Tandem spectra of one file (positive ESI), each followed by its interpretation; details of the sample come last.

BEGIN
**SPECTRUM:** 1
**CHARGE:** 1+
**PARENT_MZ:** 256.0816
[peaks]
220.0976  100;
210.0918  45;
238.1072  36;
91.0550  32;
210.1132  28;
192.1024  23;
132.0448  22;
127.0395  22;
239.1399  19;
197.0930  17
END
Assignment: The ion is C11H14NO6+. A better scan would help confirm this. RT = 5.9 min

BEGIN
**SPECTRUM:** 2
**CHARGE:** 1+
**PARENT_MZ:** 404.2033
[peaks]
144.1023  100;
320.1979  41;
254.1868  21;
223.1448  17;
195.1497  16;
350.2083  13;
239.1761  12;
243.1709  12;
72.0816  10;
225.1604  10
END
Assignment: Small ions: 144.1023 C7H14NO2+, 72.0816 C4H10N+. No confident formula. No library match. RT = 5.9 min

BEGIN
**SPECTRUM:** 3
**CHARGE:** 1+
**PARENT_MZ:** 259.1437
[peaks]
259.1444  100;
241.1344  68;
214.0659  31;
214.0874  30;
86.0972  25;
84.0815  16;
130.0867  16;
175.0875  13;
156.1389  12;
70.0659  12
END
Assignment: Best ion formula, uncertain: C15H19N2O2+. RT = 5.9 min.
Peak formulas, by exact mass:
  70.0659 C4H8N+
  84.0815 C5H10N+
  86.0972 C5H12N+
  130.0867 C6H12NO2+
  175.0875 C10H11N2O+ (loss of C5H8O)
  214.0874 C13H12NO2+ (loss of C2H7N)
  241.1344 C15H17N2O+ (loss of H2O)
  259.1444 precursor

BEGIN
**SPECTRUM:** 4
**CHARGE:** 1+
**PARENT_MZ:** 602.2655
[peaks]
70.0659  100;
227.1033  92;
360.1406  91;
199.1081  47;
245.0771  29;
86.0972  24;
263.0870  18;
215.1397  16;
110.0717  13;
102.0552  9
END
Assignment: Small ions: 110.0717 C5H8N3+, 102.0552 C4H8NO2+, 86.0972 C5H12N+, 70.0659 C4H8N+. Possible markers: 86.0972 (leucine or isoleucine immonium), 70.0659 (proline immonium). No confident formula. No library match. RT = 5.9 min

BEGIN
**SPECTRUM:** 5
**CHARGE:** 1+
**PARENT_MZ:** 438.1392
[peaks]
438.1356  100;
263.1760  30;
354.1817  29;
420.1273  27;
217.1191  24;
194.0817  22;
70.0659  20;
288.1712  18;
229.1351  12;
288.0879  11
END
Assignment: Small ions: 70.0659 C4H8N+. Possible markers: 70.0659 (proline immonium). No confident formula. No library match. RT = 5.9 min

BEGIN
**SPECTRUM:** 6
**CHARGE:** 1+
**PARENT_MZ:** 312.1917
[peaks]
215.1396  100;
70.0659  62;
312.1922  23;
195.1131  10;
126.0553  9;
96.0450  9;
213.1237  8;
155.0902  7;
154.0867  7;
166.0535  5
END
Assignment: Tentatively Pro-Pro-Val, CC(C)C(NC(=O)C1CCCN1C(=O)C1CCCN1)C(=O)O or a related isomer (C15H25N3O4, [M+H]+). Class: Polypeptides. RT = 5.9 min.
Chance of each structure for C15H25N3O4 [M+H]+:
  Pro-Pro-Val, CC(C)C(NC(=O)C1CCCN1C(=O)C1CCCN1)C(=O)O 37%
  none of these 63%
Peak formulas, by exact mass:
  70.0659 C4H8N+
  96.0450 C5H6NO+
  126.0553 C6H8NO2+
  154.0867 C8H12NO2+
  195.1131 C10H15N2O2+
  213.1237 C10H17N2O3+ (loss of C5H9NO)
  215.1396 C10H19N2O3+ (loss of C5H7NO)
  312.1922 precursor

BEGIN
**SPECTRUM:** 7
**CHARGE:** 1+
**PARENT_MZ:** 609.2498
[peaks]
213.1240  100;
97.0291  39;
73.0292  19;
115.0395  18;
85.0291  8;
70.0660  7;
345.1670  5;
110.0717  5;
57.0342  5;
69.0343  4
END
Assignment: Tentative formulas, best first: C25H41N2O15+, score 0.70. Under C25H41N2O15+: fragments: 345.1670 C15H25N2O7+, 213.1240 C10H17N2O3+, 115.0395 C5H7O3+, 97.0291 C5H5O2+, 85.0291 C4H5O2+, 73.0292 C3H5O2+, 70.0660 C4H8N+, 69.0343 C4H5O+, 57.0342 C3H5O+. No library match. RT = 5.9 min

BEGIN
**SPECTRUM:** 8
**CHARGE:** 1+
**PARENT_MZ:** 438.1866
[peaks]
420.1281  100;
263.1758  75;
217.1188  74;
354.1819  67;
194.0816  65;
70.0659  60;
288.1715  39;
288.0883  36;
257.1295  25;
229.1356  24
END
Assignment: Small ions: 70.0659 C4H8N+. Possible markers: 70.0659 (proline immonium). No confident formula. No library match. RT = 6.0 min

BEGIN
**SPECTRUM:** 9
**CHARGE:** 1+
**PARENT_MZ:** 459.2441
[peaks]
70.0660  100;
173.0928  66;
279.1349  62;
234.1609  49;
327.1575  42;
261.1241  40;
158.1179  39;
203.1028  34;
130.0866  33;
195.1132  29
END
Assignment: Small ions: 173.0928 C7H13N2O3+, 158.1179 C8H16NO2+, 130.0866 C6H12NO2+, 70.0660 C4H8N+. Possible markers: 70.0660 (proline immonium). Tentative formulas, best first: C20H35N4O8+, score 0.45. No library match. RT = 6.0 min

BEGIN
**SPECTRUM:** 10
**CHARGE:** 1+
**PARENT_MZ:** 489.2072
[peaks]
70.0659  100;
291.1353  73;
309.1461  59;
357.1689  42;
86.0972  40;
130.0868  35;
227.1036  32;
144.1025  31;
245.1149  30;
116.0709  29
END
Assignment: Best ion formula, uncertain: C21H33N2O11+. Another ion of the same compound would help confirm this. RT = 6.0 min.
Peak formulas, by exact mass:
  70.0659 C4H8N+
  86.0972 C5H12N+
  116.0709 C5H10NO2+
  130.0868 C6H12NO2+
  144.1025 C7H14NO2+
  227.1036 C10H15N2O4+
  245.1149 C10H17N2O5+
  291.1353 C15H19N2O4+
  309.1461 C15H21N2O5+

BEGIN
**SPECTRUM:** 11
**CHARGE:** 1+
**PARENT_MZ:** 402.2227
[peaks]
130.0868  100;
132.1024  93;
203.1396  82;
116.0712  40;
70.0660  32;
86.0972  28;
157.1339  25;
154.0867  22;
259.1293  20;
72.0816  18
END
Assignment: Small ions: 157.1339 C8H17N2O+, 154.0867 C8H12NO2+, 132.1024 C6H14NO2+, 130.0868 C6H12NO2+, 116.0712 C5H10NO2+, 86.0972 C5H12N+, 72.0816 C4H10N+, 70.0660 C4H8N+. Possible markers: 86.0972 (leucine or isoleucine immonium), 70.0660 (proline immonium). Tentative formulas, best first: C18H32N3O7+, score 0.46. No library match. RT = 6.0 min

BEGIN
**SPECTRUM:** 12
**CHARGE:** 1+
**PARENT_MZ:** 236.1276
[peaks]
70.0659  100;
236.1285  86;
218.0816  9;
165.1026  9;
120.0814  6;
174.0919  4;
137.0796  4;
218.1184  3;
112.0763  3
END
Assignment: Likely formula C13H17NO3 ([M+H]+, ion C13H18NO3+). RT = 6.0 min.
Peak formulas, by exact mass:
  70.0659 C4H8N+
  120.0814 C8H10N+
  174.0919 C11H12NO+ (loss of C2H6O2)
  236.1285 precursor

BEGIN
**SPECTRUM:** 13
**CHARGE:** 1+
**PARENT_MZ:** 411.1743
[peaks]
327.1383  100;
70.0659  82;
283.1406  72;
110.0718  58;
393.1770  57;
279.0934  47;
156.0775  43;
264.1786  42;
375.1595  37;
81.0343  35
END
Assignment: Small ions: 156.0775 C6H10N3O2+, 110.0718 C5H8N3+, 81.0343 C5H5O+, 70.0659 C4H8N+. Possible markers: 110.0718 (histidine immonium), 70.0659 (proline immonium). No confident formula. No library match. RT = 6.0 min

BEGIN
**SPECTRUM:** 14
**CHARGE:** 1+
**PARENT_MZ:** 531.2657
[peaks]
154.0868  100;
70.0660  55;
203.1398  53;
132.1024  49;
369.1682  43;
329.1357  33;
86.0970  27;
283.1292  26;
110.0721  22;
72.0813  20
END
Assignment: Small ions: 154.0868 C8H12NO2+, 132.1024 C6H14NO2+, 110.0721 C5H8N3+, 86.0970 C5H12N+, 72.0813 C4H10N+, 70.0660 C4H8N+. Possible markers: 110.0721 (histidine immonium), 86.0970 (leucine or isoleucine immonium), 70.0660 (proline immonium). No confident formula. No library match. RT = 6.0 min

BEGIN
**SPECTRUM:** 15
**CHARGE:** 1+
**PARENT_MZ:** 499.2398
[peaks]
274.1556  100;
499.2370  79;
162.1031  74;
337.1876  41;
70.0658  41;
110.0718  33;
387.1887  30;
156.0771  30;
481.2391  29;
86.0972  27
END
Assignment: Losses from the precursor: C6H10O5 to 337.1876. Small ions: 162.1031 C9H12N3+, 156.0771 C6H10N3O2+, 110.0718 C5H8N3+, 86.0972 C5H12N+, 70.0658 C4H8N+. Possible markers: 110.0718 (histidine immonium), 86.0972 (leucine or isoleucine immonium), 70.0658 (proline immonium). Tentative formulas, best first: C22H35N4O9+, score 0.11. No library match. RT = 6.0 min

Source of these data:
Source given for the study: cereal vinegar sediment (food)
Acquired on: Q Exactive HF-X
Preparation in this study: 100 mg sediment extracted with 80% methanol containing 2-chlorophenylalanine, bead grinding, ultrasonication, centrifugation, 0.22 um filtration. Vanquish UHPLC, HSS T3 column, Q Exactive HF-X, positive mode, DDA HCD.
Sample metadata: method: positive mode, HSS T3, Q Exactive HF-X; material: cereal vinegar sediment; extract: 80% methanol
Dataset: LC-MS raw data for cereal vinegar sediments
Tags: cereal vinegar sediment, LC-MS
MassIVE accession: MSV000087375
